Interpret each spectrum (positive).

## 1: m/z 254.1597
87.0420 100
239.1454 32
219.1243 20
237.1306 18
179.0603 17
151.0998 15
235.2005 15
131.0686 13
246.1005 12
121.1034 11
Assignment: No confident formula. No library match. Retention time: 1.9 min.

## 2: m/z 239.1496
89.0594 100 C4H9O2+
133.0859 64 C6H13O3+
195.1244 32
239.1521 30
222.0159 11
151.0961 11 C6H15O4+ (C4H8O2 lost)
119.0699 11 C5H11O3+
132.0804 9
177.1106 9
154.0188 9
Assignment: Best ion formula, uncertain: C10H23O6+. Retention time: 1.8 min.
Ranked candidates for C10H22O6 [M+H]+: 0.43 pentaethylene glycol, OCCOCCOCCOCCOCCO; 0.57 other

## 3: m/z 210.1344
175.0953 100 C8H15O4+ (H2O + NH3 lost)
87.0425 58
195.1268 19
193.1057 14 C8H17O5+ (NH3 lost)
133.0850 10 C6H13O3+ (C2H7NO2 lost)
131.0704 10 C6H11O3+ (C2H9NO2 lost)
89.0583 8
181.0408 8
122.0872 6
177.1098 6
Assignment: Likely formula C8H16O5 ([M+NH4]+, ion C8H20NO5+). A better scan would help confirm this. Retention time: 1.8 min.
Ranked candidates for C8H16O5 [M+NH4]+: 0.13 2-(2-hydroxyethoxy)ethyl 4-hydroxybutanoate, O=C(CCCO)OCCOCCO; 0.04 CC(O)CC(=O)OCCOCCO (in silico); 0.83 other

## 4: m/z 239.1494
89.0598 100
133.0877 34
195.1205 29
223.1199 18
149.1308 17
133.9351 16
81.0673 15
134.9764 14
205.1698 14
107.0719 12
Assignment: Tentatively pentaethylene glycol, OCCOCCOCCOCCOCCO (C10H22O6, [M+H]+). Some main peaks are unassigned, so the spectrum may be mixed. Retention time: 2.2 min.

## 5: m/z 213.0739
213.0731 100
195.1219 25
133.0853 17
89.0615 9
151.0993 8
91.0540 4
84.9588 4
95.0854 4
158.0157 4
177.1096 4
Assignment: Low-mass fragments fit 95.0854 C7H11+, 91.0540 C7H7+. Possible markers: 91.0540 (benzyl or tropylium). No confident formula. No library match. Retention time: 2.3 min.

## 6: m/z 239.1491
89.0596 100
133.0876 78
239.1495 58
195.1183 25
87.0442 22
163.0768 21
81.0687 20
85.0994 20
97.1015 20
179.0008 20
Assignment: Likely formula C10H22O6 ([M+H]+, ion C10H23O6+). Retention time: 2.0 min.

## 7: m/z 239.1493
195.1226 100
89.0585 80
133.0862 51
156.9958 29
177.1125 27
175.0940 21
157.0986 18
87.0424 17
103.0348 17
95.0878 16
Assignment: [M+H]+ of C10H22O6; a weak lead is pentaethylene glycol, OCCOCCOCCOCCOCCO or something close to it. Retention time: 2.1 min.

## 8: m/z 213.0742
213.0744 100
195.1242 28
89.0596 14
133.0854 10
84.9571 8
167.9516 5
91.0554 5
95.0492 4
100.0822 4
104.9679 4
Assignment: Low-mass fragments fit 89.0596 C4H9O2+. Possible markers: 89.0596 (polyethylene glycol unit). No confident formula. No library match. Retention time: 2.3 min.

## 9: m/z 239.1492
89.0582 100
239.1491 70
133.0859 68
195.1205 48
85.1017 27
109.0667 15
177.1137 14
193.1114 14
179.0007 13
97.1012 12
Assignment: Composition C10H23O6+; not identified further. A better scan would help confirm this. Retention time: 1.8 min.

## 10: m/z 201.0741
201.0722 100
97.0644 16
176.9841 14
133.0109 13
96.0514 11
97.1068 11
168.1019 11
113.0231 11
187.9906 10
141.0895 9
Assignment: Precursor loses C5H8 to 133.0109. Low-mass fragments fit 113.0231 C5H5O3+. No confident formula. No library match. Retention time: 2.3 min.

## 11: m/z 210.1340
175.0966 100 C8H15O4+ (H2O + NH3 lost)
87.0427 54
195.1232 24
89.0590 20 C4H9O2+
133.0870 12
193.1079 9 C8H17O5+ (NH3 lost)
131.0679 9
176.0987 8
151.1044 7
103.0767 7
Assignment: Likely formula C8H16O5 ([M+NH4]+, ion C8H20NO5+). A better scan would help confirm this. Retention time: 1.8 min.
Ranked candidates for C8H16O5 [M+NH4]+: 0.16 2-(2-hydroxyethoxy)ethyl 4-hydroxybutanoate, O=C(CCCO)OCCOCCO; 0.05 CC(O)CC(=O)OCCOCCO (in silico); 0.79 other

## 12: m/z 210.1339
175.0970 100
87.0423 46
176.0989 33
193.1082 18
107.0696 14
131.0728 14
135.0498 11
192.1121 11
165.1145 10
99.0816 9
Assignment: Best ion formula, uncertain: C8H20NO5+. Retention time: 2.3 min.

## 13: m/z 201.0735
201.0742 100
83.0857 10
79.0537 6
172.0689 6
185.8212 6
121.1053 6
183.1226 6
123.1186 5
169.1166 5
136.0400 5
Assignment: Low-mass fragments fit 79.0537 C6H7+. No confident formula. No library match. Retention time: 2.3 min.

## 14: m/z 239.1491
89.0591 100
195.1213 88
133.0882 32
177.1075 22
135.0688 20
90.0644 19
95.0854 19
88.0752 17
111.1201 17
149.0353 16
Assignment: [M+H]+ of C10H22O6; a weak lead is pentaethylene glycol, OCCOCCOCCOCCOCCO or something close to it. Some main peaks are unassigned, so the spectrum may be mixed. Retention time: 2.3 min.

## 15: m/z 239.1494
89.0592 100 C4H9O2+
133.0864 63 C6H13O3+
195.1234 47 C8H19O5+ (C2H4O lost)
83.0863 24 C6H11+
95.0846 23 C7H11+
239.1510 17 C10H23O6+ (precursor)
179.0206 12
107.0692 12 C4H11O3+
163.0718 10
146.0389 9
Assignment: [M+H]+ of C10H22O6; a weak lead is pentaethylene glycol, OCCOCCOCCOCCOCCO or something close to it. Class: Organooxygen compounds. Retention time: 1.8 min.
Ranked candidates for C10H22O6 [M+H]+: 0.43 pentaethylene glycol, OCCOCCOCCOCCOCCO; 0.57 other

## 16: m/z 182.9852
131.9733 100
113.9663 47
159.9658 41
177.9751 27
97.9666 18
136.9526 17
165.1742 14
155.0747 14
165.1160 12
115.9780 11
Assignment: Reads as inorganic or metal-containing ion. A better scan would help confirm this. Retention time: 1.9 min.

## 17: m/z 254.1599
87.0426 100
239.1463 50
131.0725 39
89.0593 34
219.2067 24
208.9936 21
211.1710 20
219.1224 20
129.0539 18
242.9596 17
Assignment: Best ion formula, uncertain: C10H24NO6+. Retention time: 2.1 min.

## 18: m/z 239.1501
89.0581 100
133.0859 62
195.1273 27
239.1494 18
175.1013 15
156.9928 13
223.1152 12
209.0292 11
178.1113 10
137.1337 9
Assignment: Best ion formula, uncertain: C10H23O6+. A better scan would help confirm this. Some main peaks are unassigned, so the spectrum may be mixed. Retention time: 2.0 min.

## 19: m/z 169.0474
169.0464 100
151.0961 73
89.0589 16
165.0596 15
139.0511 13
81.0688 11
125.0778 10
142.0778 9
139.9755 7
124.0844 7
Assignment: Low-mass fragments fit 89.0589 C4H9O2+. Possible markers: 89.0589 (polyethylene glycol unit). No confident formula. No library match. Retention time: 2.3 min.

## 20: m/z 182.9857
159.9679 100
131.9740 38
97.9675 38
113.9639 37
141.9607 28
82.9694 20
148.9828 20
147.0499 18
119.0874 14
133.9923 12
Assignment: Reads as inorganic or metal-containing ion. Retention time: 1.9 min.

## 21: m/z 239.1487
89.0590 100 C4H9O2+
133.0858 76 C6H13O3+
177.1130 34 C8H17O4+ (C2H6O2 lost)
205.1052 21
195.1230 20 C8H19O5+ (C2H4O lost)
221.1341 17
129.0298 17
223.0472 13
178.1186 12
98.0579 11
Assignment: Likely pentaethylene glycol, OCCOCCOCCOCCOCCO or a close isomer (C10H22O6, [M+H]+). Retention time: 2.4 min.
Ranked candidates for C10H22O6 [M+H]+: 0.43 pentaethylene glycol, OCCOCCOCCOCCOCCO; 0.05 4-[2-[2-(2-hydroxyethoxy)ethoxy]ethoxy]butane-1,3-diol, OCCOCCOCCOCC(O)CCO; 0.52 other

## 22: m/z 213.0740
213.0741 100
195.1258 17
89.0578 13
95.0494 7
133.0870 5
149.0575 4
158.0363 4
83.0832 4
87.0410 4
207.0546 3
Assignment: Precursor loses CH2O2 + H2O to 149.0575. No confident formula. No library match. Retention time: 2.3 min.

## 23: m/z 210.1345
175.0975 100 C8H15O4+ (H2O + NH3 lost)
87.0436 62 C4H7O2+
89.0598 31 C4H9O2+
193.1073 22 C8H17O5+ (NH3 lost)
176.0972 21
131.0672 19
81.0713 14
184.0866 12
193.0863 11
83.0482 11 C5H7O+
Assignment: Best ion formula, uncertain: C8H20NO5+. A better scan would help confirm this. Retention time: 2.4 min.

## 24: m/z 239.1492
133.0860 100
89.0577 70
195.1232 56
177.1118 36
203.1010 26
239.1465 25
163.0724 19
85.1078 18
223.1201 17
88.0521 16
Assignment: [M+H]+ of C10H22O6; a weak lead is pentaethylene glycol, OCCOCCOCCOCCOCCO or something close to it. Retention time: 1.9 min.

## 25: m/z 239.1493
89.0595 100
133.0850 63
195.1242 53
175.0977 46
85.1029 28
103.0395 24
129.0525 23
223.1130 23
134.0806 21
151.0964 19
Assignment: [M+H]+ of C10H22O6; a weak lead is pentaethylene glycol, OCCOCCOCCOCCOCCO or something close to it. Retention time: 1.9 min.

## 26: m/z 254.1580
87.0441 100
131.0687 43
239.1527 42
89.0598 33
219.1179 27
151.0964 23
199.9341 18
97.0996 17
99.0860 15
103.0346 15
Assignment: Low-mass fragments fit 89.0598 C4H9O2+. Possible markers: 89.0598 (polyethylene glycol unit). No confident formula. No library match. Retention time: 1.8 min.

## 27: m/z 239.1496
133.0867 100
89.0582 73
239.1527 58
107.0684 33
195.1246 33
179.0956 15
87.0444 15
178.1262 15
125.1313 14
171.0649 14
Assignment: Low-mass fragments fit 133.0867 C6H13O3+. Possible markers: 133.0867 (polyethylene glycol unit). No confident formula. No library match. Retention time: 1.8 min.

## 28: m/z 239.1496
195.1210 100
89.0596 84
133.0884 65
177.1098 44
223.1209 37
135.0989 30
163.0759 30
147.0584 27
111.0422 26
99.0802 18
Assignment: Composition C10H23O6+; not identified further. A better scan would help confirm this. Some main peaks are unassigned, so the spectrum may be mixed. Retention time: 2.3 min.

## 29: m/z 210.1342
175.0969 100 C8H15O4+ (H2O + NH3 lost)
87.0442 57 C4H7O2+
89.0593 20 C4H9O2+
176.0944 16
195.1249 9
113.0568 7
193.1117 6
131.0695 6 C6H11O3+ (C2H9NO2 lost)
105.0567 6
199.0337 6
Assignment: Best ion formula, uncertain: C8H20NO5+. A better scan would help confirm this. Retention time: 2.3 min.

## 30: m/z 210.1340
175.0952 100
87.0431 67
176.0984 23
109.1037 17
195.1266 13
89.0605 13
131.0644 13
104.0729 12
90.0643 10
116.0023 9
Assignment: Composition C8H20NO5+; not identified further. A better scan would help confirm this. Retention time: 1.8 min.

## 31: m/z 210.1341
175.0965 100 C8H15O4+ (H2O + NH3 lost)
87.0443 73 C4H7O2+
131.0689 23
89.0615 22
195.1199 21
193.1080 16 C8H17O5+ (NH3 lost)
181.0344 11
134.0158 11
113.9636 11
107.0711 10 C4H11O3+
Assignment: Likely formula C8H16O5 ([M+NH4]+, ion C8H20NO5+). A better scan would help confirm this. Retention time: 1.8 min.
Ranked candidates for C8H16O5 [M+NH4]+: 0.16 2-(2-hydroxyethoxy)ethyl 4-hydroxybutanoate, O=C(CCCO)OCCOCCO; 0.05 CC(O)CC(=O)OCCOCCO (in silico); 0.79 other

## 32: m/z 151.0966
89.0590 100 C4H9O2+ (piece *CCOCCO)
151.0936 43
133.0831 12
91.0548 10
88.0478 10
129.0561 8
95.9663 4
Assignment: [M+H]+ of C6H14O4, probably Triethylene glycol, OCCOCCOCCO. Class: Organooxygen compounds. A better scan would help confirm this. Retention time: 2.2 min.
Ranked candidates for C6H14O4 [M+H]+: 0.74 Triethylene glycol, OCCOCCOCCO; 0.26 other

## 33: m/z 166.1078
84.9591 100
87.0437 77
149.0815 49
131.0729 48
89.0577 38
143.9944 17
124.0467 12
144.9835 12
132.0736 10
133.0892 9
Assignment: Precursor loses NH3 to 149.0815. No confident formula. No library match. Retention time: 1.8 min.

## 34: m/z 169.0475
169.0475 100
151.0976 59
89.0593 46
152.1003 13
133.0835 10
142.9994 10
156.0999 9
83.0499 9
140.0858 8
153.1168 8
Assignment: Best ion formula, uncertain: C6H10NaO4+. Retention time: 2.3 min.

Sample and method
Acquired on: maXis
This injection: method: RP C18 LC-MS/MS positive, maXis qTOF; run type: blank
Project: AMG 500 antibiotics 09222016
